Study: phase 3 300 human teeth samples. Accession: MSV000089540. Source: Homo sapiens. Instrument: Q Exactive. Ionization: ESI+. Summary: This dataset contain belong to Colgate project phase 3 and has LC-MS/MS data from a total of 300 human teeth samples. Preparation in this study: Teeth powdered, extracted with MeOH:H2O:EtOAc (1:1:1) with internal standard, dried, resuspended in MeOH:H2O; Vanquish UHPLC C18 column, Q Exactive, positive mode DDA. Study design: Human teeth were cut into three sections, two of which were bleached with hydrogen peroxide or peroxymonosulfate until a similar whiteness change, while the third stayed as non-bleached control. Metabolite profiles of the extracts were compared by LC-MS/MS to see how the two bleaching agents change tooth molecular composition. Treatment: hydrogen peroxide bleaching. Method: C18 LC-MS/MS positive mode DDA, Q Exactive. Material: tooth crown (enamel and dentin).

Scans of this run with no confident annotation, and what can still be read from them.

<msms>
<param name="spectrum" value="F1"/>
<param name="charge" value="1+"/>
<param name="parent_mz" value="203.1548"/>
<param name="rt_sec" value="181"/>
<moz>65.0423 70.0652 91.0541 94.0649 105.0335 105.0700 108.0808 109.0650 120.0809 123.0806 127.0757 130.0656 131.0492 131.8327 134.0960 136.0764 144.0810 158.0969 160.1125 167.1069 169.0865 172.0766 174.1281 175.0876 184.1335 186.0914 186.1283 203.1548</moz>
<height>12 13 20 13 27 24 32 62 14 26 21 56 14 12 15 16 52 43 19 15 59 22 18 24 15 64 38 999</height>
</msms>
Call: Losses from the precursor: NH3 to 186.1283, C2H7N to 158.0969, C3H9N to 144.0810. Ion formula probably C13H19N2+. A better scan would help confirm this.

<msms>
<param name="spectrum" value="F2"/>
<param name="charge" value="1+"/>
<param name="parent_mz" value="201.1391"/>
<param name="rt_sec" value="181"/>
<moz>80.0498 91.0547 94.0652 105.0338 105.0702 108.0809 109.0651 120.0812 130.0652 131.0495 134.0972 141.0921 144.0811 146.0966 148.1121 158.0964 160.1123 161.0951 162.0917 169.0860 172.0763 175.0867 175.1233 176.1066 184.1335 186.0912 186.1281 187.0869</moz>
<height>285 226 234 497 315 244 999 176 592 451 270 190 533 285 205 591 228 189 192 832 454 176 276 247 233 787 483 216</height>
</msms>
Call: Ion formula probably C13H17N2+. A better scan would help confirm this. Much of the strong signal is not assigned to this ion.

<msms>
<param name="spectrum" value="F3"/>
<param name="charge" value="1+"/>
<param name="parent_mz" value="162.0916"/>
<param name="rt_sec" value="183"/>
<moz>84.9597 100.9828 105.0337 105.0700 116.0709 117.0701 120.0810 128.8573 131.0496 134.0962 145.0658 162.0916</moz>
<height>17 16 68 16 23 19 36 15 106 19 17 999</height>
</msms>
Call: Losses from the precursor: CO to 134.0962, CH5N to 131.0496, C2H2O to 120.0810, CH3NO to 117.0701. Main product ions: 145.0658 C10H9O+, 134.0962 C9H12N+, 131.0496 C9H7O+, 120.0810 C8H10N+, 117.0701 C9H9+, 105.0337 C7H5O+. Ion C10H12NO+, likely [M+H]+ of C10H11NO; structure open. Confidence 0.71.

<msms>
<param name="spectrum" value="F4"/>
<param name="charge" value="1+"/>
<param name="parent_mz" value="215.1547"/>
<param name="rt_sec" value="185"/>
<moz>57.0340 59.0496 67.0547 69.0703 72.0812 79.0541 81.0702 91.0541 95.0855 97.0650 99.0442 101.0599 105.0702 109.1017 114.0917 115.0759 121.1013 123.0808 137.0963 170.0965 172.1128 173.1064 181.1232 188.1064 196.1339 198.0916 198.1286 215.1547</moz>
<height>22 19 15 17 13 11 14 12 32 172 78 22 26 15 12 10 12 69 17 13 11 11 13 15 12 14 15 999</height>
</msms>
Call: Ion formula probably C14H19N2+. A better scan would help confirm this.

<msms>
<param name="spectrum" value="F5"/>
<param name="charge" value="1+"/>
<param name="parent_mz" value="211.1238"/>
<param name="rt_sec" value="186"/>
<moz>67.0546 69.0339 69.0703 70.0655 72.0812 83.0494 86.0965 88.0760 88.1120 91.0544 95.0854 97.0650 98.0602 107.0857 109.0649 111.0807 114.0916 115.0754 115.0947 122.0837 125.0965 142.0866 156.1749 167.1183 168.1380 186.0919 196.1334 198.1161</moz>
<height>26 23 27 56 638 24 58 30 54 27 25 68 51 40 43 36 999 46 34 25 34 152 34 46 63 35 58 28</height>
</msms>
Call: Ion formula probably C14H15N2+. A better scan would help confirm this. Much of the strong signal is not assigned to this ion.

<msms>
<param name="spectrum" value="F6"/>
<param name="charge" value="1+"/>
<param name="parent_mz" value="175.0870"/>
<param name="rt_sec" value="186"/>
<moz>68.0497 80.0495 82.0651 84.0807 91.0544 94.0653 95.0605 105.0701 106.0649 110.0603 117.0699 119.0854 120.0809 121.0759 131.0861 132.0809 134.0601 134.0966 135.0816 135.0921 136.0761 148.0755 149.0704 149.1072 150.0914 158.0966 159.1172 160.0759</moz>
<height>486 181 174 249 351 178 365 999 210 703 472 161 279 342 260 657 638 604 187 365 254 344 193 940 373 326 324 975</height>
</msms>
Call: Losses from the precursor: HCN to 148.0755, HNCO to 132.0809. Ion formula probably C10H11N2O+. Confidence 0.86.

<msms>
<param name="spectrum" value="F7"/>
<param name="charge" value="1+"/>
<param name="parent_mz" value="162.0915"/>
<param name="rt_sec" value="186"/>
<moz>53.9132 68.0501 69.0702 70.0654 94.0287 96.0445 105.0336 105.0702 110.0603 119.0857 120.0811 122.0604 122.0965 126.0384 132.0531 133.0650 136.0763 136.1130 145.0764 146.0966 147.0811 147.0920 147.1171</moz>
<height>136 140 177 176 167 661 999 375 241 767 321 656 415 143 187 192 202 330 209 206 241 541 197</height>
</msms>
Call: Losses from the precursor: C2H2O to 120.0811, HNCO to 119.0857, C5H8 to 94.0287. Ion C10H12NO+, likely [M+H]+ of C10H11NO; structure open. Confidence 0.76.

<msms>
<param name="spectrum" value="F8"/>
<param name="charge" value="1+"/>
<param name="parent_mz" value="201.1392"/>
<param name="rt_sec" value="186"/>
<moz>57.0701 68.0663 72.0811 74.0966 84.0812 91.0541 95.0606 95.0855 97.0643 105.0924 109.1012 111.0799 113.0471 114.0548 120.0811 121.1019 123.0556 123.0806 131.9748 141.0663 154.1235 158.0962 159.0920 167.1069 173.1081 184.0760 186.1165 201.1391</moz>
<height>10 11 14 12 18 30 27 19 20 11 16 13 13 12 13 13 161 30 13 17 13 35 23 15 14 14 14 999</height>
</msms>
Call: Losses from the precursor: C3H6 to 159.0920. Ion formula probably C13H17N2+. A better scan would help confirm this.

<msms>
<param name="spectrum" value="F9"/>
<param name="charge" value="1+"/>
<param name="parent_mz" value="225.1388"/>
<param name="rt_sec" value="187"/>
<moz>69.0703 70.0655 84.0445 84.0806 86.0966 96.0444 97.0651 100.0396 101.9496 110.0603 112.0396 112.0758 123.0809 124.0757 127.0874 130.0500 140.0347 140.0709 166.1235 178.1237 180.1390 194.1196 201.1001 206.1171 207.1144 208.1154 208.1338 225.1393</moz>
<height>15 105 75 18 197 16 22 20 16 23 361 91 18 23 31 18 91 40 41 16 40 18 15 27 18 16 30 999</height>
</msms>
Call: By mass alone: 86.0966 C5H12N+. Possible markers: 86.0966 (leucine or isoleucine immonium).

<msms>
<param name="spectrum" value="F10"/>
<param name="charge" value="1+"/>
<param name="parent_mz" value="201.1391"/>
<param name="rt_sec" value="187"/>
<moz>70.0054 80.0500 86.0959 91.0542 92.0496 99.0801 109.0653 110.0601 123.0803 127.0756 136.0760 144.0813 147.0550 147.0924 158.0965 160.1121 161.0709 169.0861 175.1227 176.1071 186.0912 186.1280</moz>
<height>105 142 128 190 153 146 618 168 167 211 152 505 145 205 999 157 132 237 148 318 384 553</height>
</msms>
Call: Ion formula probably C13H17N2+. A better scan would help confirm this.

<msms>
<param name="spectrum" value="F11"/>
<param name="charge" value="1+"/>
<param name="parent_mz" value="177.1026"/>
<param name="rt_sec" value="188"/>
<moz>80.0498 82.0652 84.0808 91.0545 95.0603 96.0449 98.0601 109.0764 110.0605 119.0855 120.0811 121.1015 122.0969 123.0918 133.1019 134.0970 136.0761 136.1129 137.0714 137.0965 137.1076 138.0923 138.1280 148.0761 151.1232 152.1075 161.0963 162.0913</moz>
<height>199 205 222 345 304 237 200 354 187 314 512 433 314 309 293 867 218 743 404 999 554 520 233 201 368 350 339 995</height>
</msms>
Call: Losses from the precursor: HNCO to 134.0970. Peaks explained: 137.0965 C9H13O+, 134.0970 C9H12N+. Ion formula probably C10H13N2O+. Confidence 0.75.

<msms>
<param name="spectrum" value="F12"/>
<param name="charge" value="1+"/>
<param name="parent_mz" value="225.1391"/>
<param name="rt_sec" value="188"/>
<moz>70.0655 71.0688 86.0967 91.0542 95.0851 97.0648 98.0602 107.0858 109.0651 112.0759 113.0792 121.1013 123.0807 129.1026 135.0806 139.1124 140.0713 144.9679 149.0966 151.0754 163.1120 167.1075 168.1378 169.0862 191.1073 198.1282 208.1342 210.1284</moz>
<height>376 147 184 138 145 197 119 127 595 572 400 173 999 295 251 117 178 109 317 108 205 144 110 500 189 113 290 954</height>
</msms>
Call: Losses from the precursor: HCN to 198.1282. By mass alone: 121.1013 C9H13+, 107.0858 C8H11+, 91.0542 C7H7+, 86.0967 C5H12N+. Possible markers: 86.0967 (leucine or isoleucine immonium).

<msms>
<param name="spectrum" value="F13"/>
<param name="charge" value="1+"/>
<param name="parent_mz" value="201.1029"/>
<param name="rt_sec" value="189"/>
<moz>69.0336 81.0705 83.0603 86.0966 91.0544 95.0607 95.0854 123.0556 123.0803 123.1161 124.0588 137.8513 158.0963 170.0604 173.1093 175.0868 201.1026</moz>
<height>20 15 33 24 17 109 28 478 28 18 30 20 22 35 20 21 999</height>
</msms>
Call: Losses from the precursor: C6H6 to 123.0556. Ion C12H13N2O+, likely [M+H]+ of C12H12N2O; structure open. Confidence 0.84.

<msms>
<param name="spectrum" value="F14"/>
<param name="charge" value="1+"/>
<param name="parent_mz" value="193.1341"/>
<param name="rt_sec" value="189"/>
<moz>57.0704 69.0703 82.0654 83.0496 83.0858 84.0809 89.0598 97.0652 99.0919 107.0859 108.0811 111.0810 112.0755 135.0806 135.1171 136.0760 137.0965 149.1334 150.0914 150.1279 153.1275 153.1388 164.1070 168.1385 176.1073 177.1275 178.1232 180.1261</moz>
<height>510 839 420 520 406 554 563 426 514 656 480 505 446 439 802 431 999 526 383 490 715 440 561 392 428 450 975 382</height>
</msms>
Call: Losses from the precursor: NH3 to 176.1073, HNCO to 150.1279. Ion formula probably C11H17N2O+. A better scan would help confirm this. Confidence 0.82.
Structure candidates for C11H16N2O [M+H]+, most likely first: Pozanicline, Cc1ncccc1OCC1CCCN1 0.14; something else 0.86

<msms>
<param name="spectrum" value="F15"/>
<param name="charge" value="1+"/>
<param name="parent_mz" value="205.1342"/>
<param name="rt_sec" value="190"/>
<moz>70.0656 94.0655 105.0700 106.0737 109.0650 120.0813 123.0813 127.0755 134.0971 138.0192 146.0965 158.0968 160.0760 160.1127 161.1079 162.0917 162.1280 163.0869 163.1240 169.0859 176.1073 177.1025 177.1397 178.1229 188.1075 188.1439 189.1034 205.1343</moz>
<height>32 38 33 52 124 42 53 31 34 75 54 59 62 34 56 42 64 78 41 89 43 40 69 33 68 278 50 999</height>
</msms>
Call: Losses from the precursor: NH3 to 188.1075, CO to 177.1397, C3H6 to 163.0869, HNCO to 162.1280. Ion formula probably C12H17N2O+. A better scan would help confirm this. Confidence 0.83.

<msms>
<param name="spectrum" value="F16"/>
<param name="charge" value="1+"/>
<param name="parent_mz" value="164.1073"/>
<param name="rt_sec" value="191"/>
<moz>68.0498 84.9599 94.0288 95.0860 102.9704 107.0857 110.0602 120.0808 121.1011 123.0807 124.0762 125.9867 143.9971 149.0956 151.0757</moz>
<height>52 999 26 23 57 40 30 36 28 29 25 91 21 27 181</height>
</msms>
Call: The ion is C10H14NO+. A better scan would help confirm this. Much of the strong signal is not assigned to this ion.

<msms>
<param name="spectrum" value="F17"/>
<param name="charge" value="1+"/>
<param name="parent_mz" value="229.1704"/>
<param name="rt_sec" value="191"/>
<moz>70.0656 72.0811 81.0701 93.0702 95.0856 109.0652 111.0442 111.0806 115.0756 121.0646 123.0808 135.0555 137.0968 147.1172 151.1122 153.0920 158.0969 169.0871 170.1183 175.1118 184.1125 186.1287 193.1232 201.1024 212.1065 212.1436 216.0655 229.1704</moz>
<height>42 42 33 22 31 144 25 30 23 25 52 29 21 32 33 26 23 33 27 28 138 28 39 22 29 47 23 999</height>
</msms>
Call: Losses from the precursor: NH3 to 212.1436, C2H7N to 184.1125. By mass alone: 147.1172 C11H15+, 95.0856 C7H11+, 81.0701 C6H9+, 72.0811 C4H10N+, 70.0656 C4H8N+. Possible markers: 70.0656 (proline immonium).

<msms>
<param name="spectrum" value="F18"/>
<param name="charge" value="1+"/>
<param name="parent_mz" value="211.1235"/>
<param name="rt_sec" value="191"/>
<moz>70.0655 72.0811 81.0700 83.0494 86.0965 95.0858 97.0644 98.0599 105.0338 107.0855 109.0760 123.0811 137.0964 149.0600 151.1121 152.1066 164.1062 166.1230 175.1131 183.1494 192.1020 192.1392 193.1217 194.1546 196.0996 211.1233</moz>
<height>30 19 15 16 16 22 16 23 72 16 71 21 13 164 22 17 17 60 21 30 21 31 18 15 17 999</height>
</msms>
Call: Ion formula probably C14H15N2+. Another ion of the same compound would help confirm this.

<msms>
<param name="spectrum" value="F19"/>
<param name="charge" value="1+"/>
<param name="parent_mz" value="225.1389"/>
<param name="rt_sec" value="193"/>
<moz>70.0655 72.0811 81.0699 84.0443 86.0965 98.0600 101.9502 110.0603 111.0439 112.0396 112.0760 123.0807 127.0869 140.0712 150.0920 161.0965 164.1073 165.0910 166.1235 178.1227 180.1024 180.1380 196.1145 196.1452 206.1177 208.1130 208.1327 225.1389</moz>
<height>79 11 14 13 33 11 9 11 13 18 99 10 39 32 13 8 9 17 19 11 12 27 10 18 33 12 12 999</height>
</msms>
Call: Losses from the precursor: NH3 to 208.1130. Ion formula probably C15H17N2+. Possibly formed in the source.
